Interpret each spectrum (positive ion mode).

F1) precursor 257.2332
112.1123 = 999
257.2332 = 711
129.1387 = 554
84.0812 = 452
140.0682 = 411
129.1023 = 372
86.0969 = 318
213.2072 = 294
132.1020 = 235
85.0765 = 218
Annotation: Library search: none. Candidate ion formulas, none certain: C13H29N4O+, score 0.69. If right, neutral C13H28N4O, [M+H]+. Assuming C13H29N4O+: fragments: 213.2072 C11H25N4+, 129.1387 C7H17N2+, 129.1023 C6H13N2O+, 112.1123 C7H14N+, 86.0969 C5H12N+, 85.0765 C4H9N2+, 84.0812 C5H10N+. RT = 18 s

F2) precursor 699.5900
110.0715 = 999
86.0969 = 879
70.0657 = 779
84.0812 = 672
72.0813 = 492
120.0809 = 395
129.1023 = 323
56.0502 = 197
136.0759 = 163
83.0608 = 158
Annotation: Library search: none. No confident formula. Small ions: 120.0809 C8H10N+, 110.0715 C5H8N3+, 86.0969 C5H12N+, 84.0812 C5H10N+, 83.0608 C4H7N2+, 72.0813 C4H10N+, 70.0657 C4H8N+, 56.0502 C3H6N+. Often a marker: 120.0809 (phenylalanine immonium), 110.0715 (histidine immonium), 86.0969 (leucine or isoleucine immonium); isomers are possible. RT = 148 s

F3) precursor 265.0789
265.0794 = 999 C10H14N2NaO5+ precursor
122.0714 = 998
149.0323 = 465 C5H6N2NaO2+
70.0657 = 399 C4H8N+
120.0811 = 288 C8H10N+
144.0478 = 263
172.9525 = 199
116.0708 = 154 C5H10NO2+
100.0761 = 153 C5H10NO+
81.0453 = 132 C4H5N2+
Annotation: Tentatively Thymidine, Cc1cn(C2CC(O)C(CO)O2)c(=O)[nH]c1=O or a related isomer (C10H14N2O5, [M+Na]+). This scan alone may not settle the call. RT = 40 s.
Ranked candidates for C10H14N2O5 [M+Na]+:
  Thymidine, Cc1cn(C2CC(O)C(CO)O2)c(=O)[nH]c1=O, p=0.47
  Cc1cn(C2OCC(O)C2CO)c(=O)nc1O, p=0.04
  not listed, p=0.49

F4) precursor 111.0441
69.0704 = 999
55.0550 = 770 C4H7+ loss of C2O2
111.0442 = 731 C6H7O2+ precursor
83.0496 = 450 C5H7O+ loss of CO
93.0702 = 334
55.0185 = 167 C3H3O+ loss of C3H4O
91.0547 = 160
67.0548 = 149 C5H7+ loss of CO2
93.0340 = 142 C6H5O+ loss of H2O
65.0391 = 129 C5H5+ loss of CH2O2
Annotation: Likely formula C6H6O2 ([M+H]+, ion C6H7O2+). RT = 11 s

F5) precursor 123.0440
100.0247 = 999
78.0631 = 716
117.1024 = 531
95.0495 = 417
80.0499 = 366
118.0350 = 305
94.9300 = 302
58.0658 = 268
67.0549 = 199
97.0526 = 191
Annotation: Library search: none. No confident formula. Mass differences fit CO to 95.0495. Small ions: 95.0495 C6H7O+, 67.0549 C5H7+, 58.0658 C3H8N+. RT = 14 s

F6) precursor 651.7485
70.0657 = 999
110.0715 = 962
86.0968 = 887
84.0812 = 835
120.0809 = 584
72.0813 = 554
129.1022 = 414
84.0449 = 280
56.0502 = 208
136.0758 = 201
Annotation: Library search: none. No confident formula. Small ions: 120.0809 C8H10N+, 110.0715 C5H8N3+, 86.0968 C5H12N+, 84.0812 C5H10N+, 84.0449 C4H6NO+, 72.0813 C4H10N+, 70.0657 C4H8N+, 56.0502 C3H6N+. Often a marker: 120.0809 (phenylalanine immonium), 110.0715 (histidine immonium), 84.0812 (lysine or pipecolate immonium); isomers are possible. RT = 146 s

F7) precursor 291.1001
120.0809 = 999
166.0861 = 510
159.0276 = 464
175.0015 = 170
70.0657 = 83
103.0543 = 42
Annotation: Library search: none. Candidate ion formulas, none certain: C11H19N2O5S+, score 0.38. Small ions: 120.0809 C8H10N+, 70.0657 C4H8N+. Often a marker: 120.0809 (phenylalanine immonium); isomers are possible. RT = 30 s

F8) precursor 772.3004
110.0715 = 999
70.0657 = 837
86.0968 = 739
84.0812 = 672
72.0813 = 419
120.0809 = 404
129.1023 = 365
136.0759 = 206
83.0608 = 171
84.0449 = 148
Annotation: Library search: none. No confident formula. Small ions: 120.0809 C8H10N+, 110.0715 C5H8N3+, 86.0968 C5H12N+, 84.0812 C5H10N+, 84.0449 C4H6NO+, 83.0608 C4H7N2+, 72.0813 C4H10N+, 70.0657 C4H8N+. Often a marker: 120.0809 (phenylalanine immonium), 110.0715 (histidine immonium), 86.0968 (leucine or isoleucine immonium); isomers are possible. RT = 145 s

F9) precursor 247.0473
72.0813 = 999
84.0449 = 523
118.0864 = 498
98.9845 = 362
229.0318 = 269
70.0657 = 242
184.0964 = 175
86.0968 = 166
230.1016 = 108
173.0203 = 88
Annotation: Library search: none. Candidate ion formulas, none certain: C8H12N2O5P+, score 0.38. Small ions: 84.0449 C4H6NO+, 72.0813 C4H10N+, 70.0657 C4H8N+. Often a marker: 84.0449 (glutamate or glutamine fragment), 70.0657 (proline immonium); isomers are possible. RT = 37 s

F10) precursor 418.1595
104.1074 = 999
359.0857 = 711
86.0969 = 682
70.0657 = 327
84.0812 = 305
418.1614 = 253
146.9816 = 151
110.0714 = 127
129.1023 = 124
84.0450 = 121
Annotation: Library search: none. No confident formula. Small ions: 110.0714 C5H8N3+, 104.1074 C5H14NO+, 86.0969 C5H12N+, 84.0812 C5H10N+, 84.0450 C4H6NO+, 70.0657 C4H8N+. Often a marker: 104.1074 (choline), 86.0969 (leucine or isoleucine immonium), 84.0812 (lysine or pipecolate immonium); isomers are possible. RT = 116 s

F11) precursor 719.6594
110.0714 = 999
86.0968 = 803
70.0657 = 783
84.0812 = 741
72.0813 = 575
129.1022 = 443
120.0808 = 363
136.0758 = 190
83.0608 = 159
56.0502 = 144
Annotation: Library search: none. No confident formula. Small ions: 120.0808 C8H10N+, 110.0714 C5H8N3+, 86.0968 C5H12N+, 84.0812 C5H10N+, 83.0608 C4H7N2+, 72.0813 C4H10N+, 70.0657 C4H8N+, 56.0502 C3H6N+. Often a marker: 120.0808 (phenylalanine immonium), 110.0714 (histidine immonium), 86.0968 (leucine or isoleucine immonium); isomers are possible. RT = 147 s

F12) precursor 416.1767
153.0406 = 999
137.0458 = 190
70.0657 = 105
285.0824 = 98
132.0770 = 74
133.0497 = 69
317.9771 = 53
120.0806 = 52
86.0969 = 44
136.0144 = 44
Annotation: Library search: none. No confident formula. Small ions: 120.0806 C8H10N+, 70.0657 C4H8N+. RT = 28 s

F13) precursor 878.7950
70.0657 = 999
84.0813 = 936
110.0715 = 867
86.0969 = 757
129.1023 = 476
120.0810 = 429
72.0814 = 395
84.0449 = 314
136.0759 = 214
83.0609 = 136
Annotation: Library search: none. No confident formula. Small ions: 120.0810 C8H10N+, 110.0715 C5H8N3+, 86.0969 C5H12N+, 84.0813 C5H10N+, 84.0449 C4H6NO+, 83.0609 C4H7N2+, 72.0814 C4H10N+, 70.0657 C4H8N+. Often a marker: 120.0810 (phenylalanine immonium), 110.0715 (histidine immonium), 86.0969 (leucine or isoleucine immonium); isomers are possible. RT = 149 s

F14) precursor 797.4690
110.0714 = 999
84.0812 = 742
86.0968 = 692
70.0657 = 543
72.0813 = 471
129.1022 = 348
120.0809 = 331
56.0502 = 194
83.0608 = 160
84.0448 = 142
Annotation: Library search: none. No confident formula. Small ions: 120.0809 C8H10N+, 110.0714 C5H8N3+, 86.0968 C5H12N+, 84.0812 C5H10N+, 84.0448 C4H6NO+, 83.0608 C4H7N2+, 72.0813 C4H10N+, 70.0657 C4H8N+, 56.0502 C3H6N+. Often a marker: 120.0809 (phenylalanine immonium), 110.0714 (histidine immonium), 86.0968 (leucine or isoleucine immonium); isomers are possible. RT = 150 s

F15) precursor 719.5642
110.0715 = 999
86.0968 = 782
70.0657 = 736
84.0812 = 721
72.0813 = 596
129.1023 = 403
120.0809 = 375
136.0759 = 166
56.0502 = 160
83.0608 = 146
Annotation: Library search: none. No confident formula. Small ions: 120.0809 C8H10N+, 110.0715 C5H8N3+, 86.0968 C5H12N+, 84.0812 C5H10N+, 83.0608 C4H7N2+, 72.0813 C4H10N+, 70.0657 C4H8N+, 56.0502 C3H6N+. Often a marker: 120.0809 (phenylalanine immonium), 110.0715 (histidine immonium), 86.0968 (leucine or isoleucine immonium); isomers are possible. RT = 148 s

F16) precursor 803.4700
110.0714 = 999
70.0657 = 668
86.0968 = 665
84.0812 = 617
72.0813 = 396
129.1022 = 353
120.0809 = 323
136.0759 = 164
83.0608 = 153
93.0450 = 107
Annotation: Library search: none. No confident formula. Small ions: 120.0809 C8H10N+, 110.0714 C5H8N3+, 93.0450 C5H5N2+, 86.0968 C5H12N+, 84.0812 C5H10N+, 83.0608 C4H7N2+, 72.0813 C4H10N+, 70.0657 C4H8N+. Often a marker: 120.0809 (phenylalanine immonium), 110.0714 (histidine immonium), 86.0968 (leucine or isoleucine immonium); isomers are possible. RT = 146 s

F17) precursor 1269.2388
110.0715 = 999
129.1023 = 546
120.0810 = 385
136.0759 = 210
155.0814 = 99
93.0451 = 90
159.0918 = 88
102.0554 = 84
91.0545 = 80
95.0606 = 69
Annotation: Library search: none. No confident formula. Small ions: 159.0918 C10H11N2+, 120.0810 C8H10N+, 110.0715 C5H8N3+, 102.0554 C4H8NO2+, 95.0606 C5H7N2+, 93.0451 C5H5N2+, 91.0545 C7H7+. Often a marker: 120.0810 (phenylalanine immonium), 110.0715 (histidine immonium); isomers are possible. RT = 147 s

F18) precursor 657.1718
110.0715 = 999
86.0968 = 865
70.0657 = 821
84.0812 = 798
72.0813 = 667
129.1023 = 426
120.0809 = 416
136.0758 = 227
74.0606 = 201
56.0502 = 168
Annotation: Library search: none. Candidate ion formulas, none certain: C22H33N4O19+, score 0.39. Small ions: 120.0809 C8H10N+, 110.0715 C5H8N3+, 86.0968 C5H12N+, 84.0812 C5H10N+, 74.0606 C3H8NO+, 72.0813 C4H10N+, 70.0657 C4H8N+, 56.0502 C3H6N+. Often a marker: 120.0809 (phenylalanine immonium), 110.0715 (histidine immonium), 86.0968 (leucine or isoleucine immonium); isomers are possible. RT = 148 s

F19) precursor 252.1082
136.0617 = 999 C5H6N5+
116.0708 = 781 C5H10NO2+
70.0657 = 493 C4H8N+
162.0773 = 429 C7H8N5+ loss of C3H6O3
84.0812 = 426 C5H10N+
86.0969 = 424
144.9953 = 258
192.0515 = 179 C7H6N5O2+ loss of C3H8O
163.0056 = 172
131.0339 = 130
Annotation: Likely formula C10H13N5O3 ([M+H]+, ion C10H14N5O3+). This scan alone may not settle the call. RT = 35 s.
Ranked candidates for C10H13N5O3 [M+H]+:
  Deoxyadenosine, Nc1ncnc2c1ncn2C1CC(O)C(CO)O1, p=0.30
  not listed, p=0.70

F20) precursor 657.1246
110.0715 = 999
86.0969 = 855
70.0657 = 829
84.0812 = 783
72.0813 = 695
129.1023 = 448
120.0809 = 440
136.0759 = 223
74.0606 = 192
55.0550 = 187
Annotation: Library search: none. No confident formula. Small ions: 120.0809 C8H10N+, 110.0715 C5H8N3+, 86.0969 C5H12N+, 84.0812 C5H10N+, 74.0606 C3H8NO+, 72.0813 C4H10N+, 70.0657 C4H8N+, 55.0550 C4H7+. Often a marker: 120.0809 (phenylalanine immonium), 110.0715 (histidine immonium), 86.0969 (leucine or isoleucine immonium); isomers are possible. RT = 147 s

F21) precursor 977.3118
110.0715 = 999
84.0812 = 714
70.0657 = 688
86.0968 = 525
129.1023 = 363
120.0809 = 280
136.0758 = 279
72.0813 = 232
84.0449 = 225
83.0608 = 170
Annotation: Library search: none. No confident formula. Small ions: 120.0809 C8H10N+, 110.0715 C5H8N3+, 86.0968 C5H12N+, 84.0812 C5H10N+, 84.0449 C4H6NO+, 83.0608 C4H7N2+, 72.0813 C4H10N+, 70.0657 C4H8N+. Often a marker: 120.0809 (phenylalanine immonium), 110.0715 (histidine immonium), 86.0968 (leucine or isoleucine immonium); isomers are possible. RT = 146 s

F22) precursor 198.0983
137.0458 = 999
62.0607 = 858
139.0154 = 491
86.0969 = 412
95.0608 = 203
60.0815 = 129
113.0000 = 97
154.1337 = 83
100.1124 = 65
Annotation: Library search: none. No confident formula. Small ions: 95.0608 C5H7N2+, 62.0607 C2H8NO+, 60.0815 C3H10N+. RT = 22 s

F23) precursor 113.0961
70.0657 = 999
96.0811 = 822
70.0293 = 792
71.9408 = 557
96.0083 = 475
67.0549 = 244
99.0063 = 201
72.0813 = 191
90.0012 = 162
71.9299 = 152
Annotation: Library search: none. No confident formula. Mass differences fit C2H6O to 67.0549. Small ions: 72.0813 C4H10N+, 70.0657 C4H8N+, 67.0549 C5H7+. Often a marker: 70.0657 (proline immonium); isomers are possible. RT = 13 s

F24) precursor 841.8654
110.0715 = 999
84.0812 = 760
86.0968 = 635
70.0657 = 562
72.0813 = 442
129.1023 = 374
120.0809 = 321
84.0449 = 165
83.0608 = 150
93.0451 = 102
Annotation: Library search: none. No confident formula. Small ions: 120.0809 C8H10N+, 110.0715 C5H8N3+, 93.0451 C5H5N2+, 86.0968 C5H12N+, 84.0812 C5H10N+, 84.0449 C4H6NO+, 83.0608 C4H7N2+, 72.0813 C4H10N+, 70.0657 C4H8N+. Often a marker: 120.0809 (phenylalanine immonium), 110.0715 (histidine immonium), 86.0968 (leucine or isoleucine immonium); isomers are possible. RT = 149 s

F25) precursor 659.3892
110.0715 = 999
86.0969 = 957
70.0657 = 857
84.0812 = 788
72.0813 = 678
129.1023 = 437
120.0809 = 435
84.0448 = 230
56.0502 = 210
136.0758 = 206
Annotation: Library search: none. No confident formula. Small ions: 120.0809 C8H10N+, 110.0715 C5H8N3+, 86.0969 C5H12N+, 84.0812 C5H10N+, 84.0448 C4H6NO+, 72.0813 C4H10N+, 70.0657 C4H8N+, 56.0502 C3H6N+. Often a marker: 120.0809 (phenylalanine immonium), 110.0715 (histidine immonium), 86.0969 (leucine or isoleucine immonium); isomers are possible. RT = 148 s

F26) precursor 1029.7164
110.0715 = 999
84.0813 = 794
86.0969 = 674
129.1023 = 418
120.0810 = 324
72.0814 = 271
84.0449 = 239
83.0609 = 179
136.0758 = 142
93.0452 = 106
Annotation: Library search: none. No confident formula. Small ions: 120.0810 C8H10N+, 110.0715 C5H8N3+, 93.0452 C5H5N2+, 86.0969 C5H12N+, 84.0813 C5H10N+, 84.0449 C4H6NO+, 83.0609 C4H7N2+, 72.0814 C4H10N+. Often a marker: 120.0810 (phenylalanine immonium), 110.0715 (histidine immonium), 86.0969 (leucine or isoleucine immonium); isomers are possible. RT = 148 s

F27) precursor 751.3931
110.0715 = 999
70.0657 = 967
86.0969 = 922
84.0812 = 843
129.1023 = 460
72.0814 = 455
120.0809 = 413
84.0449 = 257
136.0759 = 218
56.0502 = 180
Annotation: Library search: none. No confident formula. Small ions: 120.0809 C8H10N+, 110.0715 C5H8N3+, 86.0969 C5H12N+, 84.0812 C5H10N+, 84.0449 C4H6NO+, 72.0814 C4H10N+, 70.0657 C4H8N+, 56.0502 C3H6N+. Often a marker: 120.0809 (phenylalanine immonium), 110.0715 (histidine immonium), 86.0969 (leucine or isoleucine immonium); isomers are possible. RT = 145 s

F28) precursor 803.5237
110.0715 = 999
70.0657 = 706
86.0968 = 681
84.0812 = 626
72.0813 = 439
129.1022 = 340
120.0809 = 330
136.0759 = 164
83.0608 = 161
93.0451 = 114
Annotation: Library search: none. No confident formula. Small ions: 120.0809 C8H10N+, 110.0715 C5H8N3+, 93.0451 C5H5N2+, 86.0968 C5H12N+, 84.0812 C5H10N+, 83.0608 C4H7N2+, 72.0813 C4H10N+, 70.0657 C4H8N+. Often a marker: 120.0809 (phenylalanine immonium), 110.0715 (histidine immonium), 86.0968 (leucine or isoleucine immonium); isomers are possible. RT = 146 s

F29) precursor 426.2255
184.0733 = 999 C5H15NO4P+
104.1073 = 831 C5H14NO+
86.0969 = 524 C5H12N+
426.2241 = 524 C18H37NO8P+ precursor
124.9999 = 226 C2H6O4P+
60.0815 = 142 C3H10N+
70.0657 = 103 C4H8N+
120.0809 = 85 C8H10N+
81.0703 = 74 C6H9+
408.2122 = 60
Annotation: Tentatively the lipid LPC 10:1;O (C18H36NO8P, [M+H]+). RT = 141 s

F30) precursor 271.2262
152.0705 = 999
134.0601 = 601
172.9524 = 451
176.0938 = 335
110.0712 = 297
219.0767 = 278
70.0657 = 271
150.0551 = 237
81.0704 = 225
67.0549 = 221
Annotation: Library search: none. No confident formula. Small ions: 81.0704 C6H9+, 70.0657 C4H8N+, 67.0549 C5H7+. Often a marker: 70.0657 (proline immonium); isomers are possible. RT = 54 s

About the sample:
Sample origin: Golden Syrian hamster
MS platform: Q Exactive Plus
Sample: method: C8 column, positive mode, Q Exactive Plus; health: infected with Leishmania donovani; treatment: no antibiotics; material: spleen
Data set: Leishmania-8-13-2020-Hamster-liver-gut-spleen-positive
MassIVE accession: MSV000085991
